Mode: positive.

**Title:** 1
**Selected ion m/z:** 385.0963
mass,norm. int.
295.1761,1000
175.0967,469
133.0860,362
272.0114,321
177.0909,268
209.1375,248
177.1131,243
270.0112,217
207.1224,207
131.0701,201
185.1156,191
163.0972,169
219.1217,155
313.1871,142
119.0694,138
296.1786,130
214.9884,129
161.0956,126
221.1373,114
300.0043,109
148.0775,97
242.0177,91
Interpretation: Small ions: 119.0694 C5H11O3+. Elutes at 2.9 min.

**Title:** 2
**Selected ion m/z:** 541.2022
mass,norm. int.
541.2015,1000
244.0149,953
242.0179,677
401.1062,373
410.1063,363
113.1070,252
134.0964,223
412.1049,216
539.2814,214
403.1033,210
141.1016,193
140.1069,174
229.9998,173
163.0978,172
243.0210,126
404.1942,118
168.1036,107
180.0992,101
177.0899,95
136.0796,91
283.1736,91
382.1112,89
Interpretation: Small ions: 134.0964 C9H12N+, 113.1070 C6H13N2+. Elutes at 3.0 min.

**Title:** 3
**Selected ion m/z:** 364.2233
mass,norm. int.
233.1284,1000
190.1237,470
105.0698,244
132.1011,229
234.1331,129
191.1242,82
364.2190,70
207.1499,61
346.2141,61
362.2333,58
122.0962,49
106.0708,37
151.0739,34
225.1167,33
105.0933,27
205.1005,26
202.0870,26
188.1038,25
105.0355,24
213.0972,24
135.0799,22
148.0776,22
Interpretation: Best ion formula, uncertain: C19H30N3O4+. (p = 0.63). Elutes at 3.0 min.
Fragment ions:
- 105.0698 C8H9+
- 122.0962 C8H12N+
- 132.1011 C6H14NO2+
- 190.1237 C12H16NO+ loss of C7H14N2O3
- 207.1499 C12H19N2O+ loss of C7H11NO3
- 233.1284 C13H17N2O2+ loss of C6H13NO2
- 346.2141 C19H28N3O3+ loss of H2O
- 364.2190 C19H30N3O4+ precursor

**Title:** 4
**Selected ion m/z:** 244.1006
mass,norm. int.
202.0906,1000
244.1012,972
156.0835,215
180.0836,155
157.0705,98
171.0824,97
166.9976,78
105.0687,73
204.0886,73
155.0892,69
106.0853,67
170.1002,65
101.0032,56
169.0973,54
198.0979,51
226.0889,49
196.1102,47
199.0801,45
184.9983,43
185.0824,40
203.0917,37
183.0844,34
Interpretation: Likely formula C11H17NO3S ([M+H]+, ion C11H18NO3S+). (p = 0.81). Elutes at 3.0 min.
Fragment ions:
- 106.0853 C4H12NO2+ loss of C7H6OS
- 155.0892 C9H15S+ loss of C2H3NO3
- 156.0835 C8H14NS+ loss of C3H4O3
- 170.1002 C9H16NS+ loss of C2H2O3
- 180.0836 C10H14NS+ loss of CH2O2 + H2O
- 202.0906 C9H16NO2S+ loss of C2H2O
- 226.0889 C11H16NO2S+ loss of H2O
- 244.1012 C11H18NO3S+ precursor

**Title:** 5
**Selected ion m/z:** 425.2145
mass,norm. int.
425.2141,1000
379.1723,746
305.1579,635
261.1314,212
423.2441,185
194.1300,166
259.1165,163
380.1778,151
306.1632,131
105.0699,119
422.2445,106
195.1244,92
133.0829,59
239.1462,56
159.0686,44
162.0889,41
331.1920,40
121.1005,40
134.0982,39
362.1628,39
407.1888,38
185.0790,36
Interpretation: Precursor loses C2H6O to 379.1723. Small ions: 121.1005 C9H13+, 105.0699 C8H9+. Elutes at 3.0 min.

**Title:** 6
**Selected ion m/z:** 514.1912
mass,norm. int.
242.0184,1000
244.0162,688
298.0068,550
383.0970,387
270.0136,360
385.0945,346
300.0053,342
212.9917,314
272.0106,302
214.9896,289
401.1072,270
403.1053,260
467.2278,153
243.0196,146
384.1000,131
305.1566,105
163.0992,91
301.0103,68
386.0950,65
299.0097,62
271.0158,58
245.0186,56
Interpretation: Likely formula C23H36BrN3O5 ([M+H]+, ion C23H37BrN3O5+). (p = 0.79). Elutes at 3.0 min.
Fragment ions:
- 212.9917 C9H10BrO+
- 244.0162 C6H15BrNO4+
- 298.0068 C12H13BrNO3+
- 305.1566 C14H30BrN2+
- 383.0970 C17H24BrN2O3+ loss of C6H13NO2
- 401.1072 C17H26BrN2O4+ loss of C6H11NO

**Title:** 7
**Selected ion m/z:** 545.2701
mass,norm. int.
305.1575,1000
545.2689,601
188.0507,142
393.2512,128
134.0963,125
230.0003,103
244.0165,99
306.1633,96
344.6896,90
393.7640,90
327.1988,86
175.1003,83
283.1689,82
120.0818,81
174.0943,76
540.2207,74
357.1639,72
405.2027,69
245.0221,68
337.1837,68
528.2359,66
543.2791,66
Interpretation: Tentative formulas, best first: C29H41N2O6S+, score 0.10. Small ions: 134.0963 C9H12N+. Elutes at 3.1 min.

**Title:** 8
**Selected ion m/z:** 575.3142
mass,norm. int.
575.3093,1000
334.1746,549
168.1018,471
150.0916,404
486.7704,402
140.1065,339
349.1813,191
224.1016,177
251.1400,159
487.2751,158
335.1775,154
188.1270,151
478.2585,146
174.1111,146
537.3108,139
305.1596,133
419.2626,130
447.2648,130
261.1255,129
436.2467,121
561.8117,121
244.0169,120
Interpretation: Small ions: 150.0916 C9H12NO+. Elutes at 3.1 min.

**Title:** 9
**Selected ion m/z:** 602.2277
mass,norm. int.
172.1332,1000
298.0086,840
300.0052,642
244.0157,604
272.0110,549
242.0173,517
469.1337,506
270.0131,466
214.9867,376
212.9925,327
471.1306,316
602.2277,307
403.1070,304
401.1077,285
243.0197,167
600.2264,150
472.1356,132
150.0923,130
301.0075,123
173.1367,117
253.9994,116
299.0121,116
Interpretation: Small ions: 150.0923 C9H12NO+. Elutes at 3.1 min.

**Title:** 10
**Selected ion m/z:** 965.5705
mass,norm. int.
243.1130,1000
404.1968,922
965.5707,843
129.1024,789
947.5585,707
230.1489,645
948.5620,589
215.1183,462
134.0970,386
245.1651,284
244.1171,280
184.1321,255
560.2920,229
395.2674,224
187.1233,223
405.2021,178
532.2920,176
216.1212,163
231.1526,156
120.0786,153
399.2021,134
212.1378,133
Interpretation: Precursor loses H2O to 947.5585. Small ions: 134.0970 C9H12N+. Elutes at 3.1 min.

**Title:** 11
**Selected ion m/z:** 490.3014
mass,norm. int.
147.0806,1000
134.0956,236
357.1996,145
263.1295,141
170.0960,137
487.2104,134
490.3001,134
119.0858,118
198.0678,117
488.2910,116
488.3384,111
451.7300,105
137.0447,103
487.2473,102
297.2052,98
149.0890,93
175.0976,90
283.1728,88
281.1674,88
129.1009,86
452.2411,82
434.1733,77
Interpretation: Small ions: 170.0960 C12H12N+, 119.0858 C9H11+. Elutes at 3.1 min.

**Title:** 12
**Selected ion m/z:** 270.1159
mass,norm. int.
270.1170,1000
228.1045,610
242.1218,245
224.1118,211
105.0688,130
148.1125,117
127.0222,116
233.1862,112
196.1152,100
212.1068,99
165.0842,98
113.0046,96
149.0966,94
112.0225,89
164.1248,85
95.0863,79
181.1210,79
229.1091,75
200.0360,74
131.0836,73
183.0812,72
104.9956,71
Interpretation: Best ion formula, uncertain: C13H20NO3S+. (p = 0.66). Elutes at 3.1 min.
Fragment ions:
- 95.0863 C7H11+ loss of C6H9NO3S
- 105.0688 C8H9+ loss of C5H11NO3S
- 112.0225 C5H6NS+ loss of C8H14O3
- 113.0046 C5H5OS+ loss of C8H15NO2
- 127.0222 C6H7OS+ loss of C7H13NO2
- 148.1125 C10H14N+ loss of C3H6O3S
- 149.0966 C10H13O+ loss of C3H7NO2S
- 181.1210 C11H17O2+ loss of C2H3NOS
- 183.0812 C13H11O+ loss of H9NO2S
- 196.1152 C11H18NS+ loss of C2H2O3
- 224.1118 C12H18NOS+ loss of CH2O2
- 228.1045 C11H18NO2S+ loss of C2H2O
- 242.1218 C12H20NO2S+ loss of CO
- 270.1170 C13H20NO3S+ precursor

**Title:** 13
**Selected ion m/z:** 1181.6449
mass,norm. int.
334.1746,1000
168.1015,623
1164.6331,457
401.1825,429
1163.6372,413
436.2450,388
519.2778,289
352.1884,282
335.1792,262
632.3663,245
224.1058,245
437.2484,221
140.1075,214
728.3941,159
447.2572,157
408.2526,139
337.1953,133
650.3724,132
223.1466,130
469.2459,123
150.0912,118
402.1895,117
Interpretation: Precursor loses H2O to 1163.6372. Small ions: 140.1075 C8H14NO+. Elutes at 3.2 min.

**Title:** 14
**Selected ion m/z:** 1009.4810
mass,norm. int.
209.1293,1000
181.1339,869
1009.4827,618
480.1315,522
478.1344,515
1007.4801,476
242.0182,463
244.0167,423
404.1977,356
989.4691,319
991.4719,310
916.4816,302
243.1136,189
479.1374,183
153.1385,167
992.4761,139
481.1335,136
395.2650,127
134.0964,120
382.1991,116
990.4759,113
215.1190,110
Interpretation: Precursor loses H2O to 991.4719, HF to 989.4691. Small ions: 153.1385 C9H17N2+, 134.0964 C9H12N+. Elutes at 3.2 min.

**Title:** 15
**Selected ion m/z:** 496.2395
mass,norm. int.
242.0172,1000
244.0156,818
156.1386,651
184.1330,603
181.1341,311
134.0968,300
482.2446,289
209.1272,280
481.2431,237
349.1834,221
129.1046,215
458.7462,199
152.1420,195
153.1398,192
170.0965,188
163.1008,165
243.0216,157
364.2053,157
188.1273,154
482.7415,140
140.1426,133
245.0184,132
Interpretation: Small ions: 170.0965 C12H12N+, 156.1386 C9H18NO+, 140.1426 C9H18N+, 134.0968 C9H12N+. Elutes at 3.2 min.

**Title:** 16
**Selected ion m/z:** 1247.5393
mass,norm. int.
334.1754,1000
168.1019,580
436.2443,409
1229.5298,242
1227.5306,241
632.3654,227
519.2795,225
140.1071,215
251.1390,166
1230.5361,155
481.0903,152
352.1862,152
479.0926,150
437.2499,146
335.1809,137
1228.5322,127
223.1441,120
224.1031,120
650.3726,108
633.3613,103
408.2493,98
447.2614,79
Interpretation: Precursor loses H2O to 1229.5298, HF to 1227.5306. Elutes at 3.2 min.

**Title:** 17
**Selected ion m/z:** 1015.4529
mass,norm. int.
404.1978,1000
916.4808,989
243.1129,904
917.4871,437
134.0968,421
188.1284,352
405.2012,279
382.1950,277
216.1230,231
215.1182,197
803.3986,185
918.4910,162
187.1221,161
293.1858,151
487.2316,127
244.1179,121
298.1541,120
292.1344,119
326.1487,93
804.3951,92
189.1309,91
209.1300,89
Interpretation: Likely formula C48H67N7O15S ([M+H]+, ion C48H68N7O15S+). The selected precursor is its M+1 isotope peak. (p = 0.73). Elutes at 3.2 min.

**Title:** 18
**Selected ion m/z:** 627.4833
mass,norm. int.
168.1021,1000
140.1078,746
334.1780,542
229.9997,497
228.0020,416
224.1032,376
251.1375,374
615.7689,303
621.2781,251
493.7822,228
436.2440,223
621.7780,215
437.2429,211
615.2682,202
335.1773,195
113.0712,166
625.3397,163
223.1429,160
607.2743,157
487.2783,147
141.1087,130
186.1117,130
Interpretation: Small ions: 140.1078 C8H14NO+, 113.0712 C5H9N2O+. Elutes at 3.2 min.

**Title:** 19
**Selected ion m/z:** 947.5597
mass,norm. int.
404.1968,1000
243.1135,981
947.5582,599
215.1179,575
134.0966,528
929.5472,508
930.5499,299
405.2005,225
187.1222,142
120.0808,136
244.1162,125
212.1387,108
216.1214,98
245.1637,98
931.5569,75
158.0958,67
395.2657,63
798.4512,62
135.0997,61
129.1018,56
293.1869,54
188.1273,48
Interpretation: Precursor loses H2O to 929.5472. Small ions: 158.0958 C11H12N+, 134.0966 C9H12N+, 120.0808 C8H10N+. Elutes at 3.3 min.

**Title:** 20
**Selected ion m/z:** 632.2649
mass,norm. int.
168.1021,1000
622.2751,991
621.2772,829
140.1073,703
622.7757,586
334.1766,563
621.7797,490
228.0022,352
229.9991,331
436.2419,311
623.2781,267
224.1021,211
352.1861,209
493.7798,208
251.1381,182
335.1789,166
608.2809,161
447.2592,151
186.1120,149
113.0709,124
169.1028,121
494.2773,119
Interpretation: Small ions: 140.1073 C8H14NO+, 113.0709 C5H9N2O+. Elutes at 3.3 min.

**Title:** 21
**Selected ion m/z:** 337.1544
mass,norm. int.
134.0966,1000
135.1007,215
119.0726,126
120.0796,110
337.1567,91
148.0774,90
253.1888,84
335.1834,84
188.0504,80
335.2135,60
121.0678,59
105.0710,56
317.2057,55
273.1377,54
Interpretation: Likely formula C20H20N2O3 ([M+H]+, ion C20H21N2O3+). (p = 0.84). Elutes at 3.3 min.
Fragment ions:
- 119.0726 C8H9N+•
- 120.0796 C8H10N+
- 134.0966 C9H12N+
- 273.1377 C19H17N2+ loss of CH2O2 + H2O
- 337.1567 C20H21N2O3+ precursor

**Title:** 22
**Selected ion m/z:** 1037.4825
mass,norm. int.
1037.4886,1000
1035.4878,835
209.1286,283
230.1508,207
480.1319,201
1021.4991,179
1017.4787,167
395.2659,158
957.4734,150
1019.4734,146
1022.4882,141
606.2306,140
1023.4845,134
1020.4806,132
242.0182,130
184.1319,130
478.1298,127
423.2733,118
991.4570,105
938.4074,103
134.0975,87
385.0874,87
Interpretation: Precursor loses H2O to 1019.4734, HF to 1017.4787. Elutes at 3.3 min.

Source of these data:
Sample origin: Cyanobacteria
Instrument: maXis
Study: Cyanobacteria Plate 32 33 34
Keywords: cyanobacterial extracts
MassIVE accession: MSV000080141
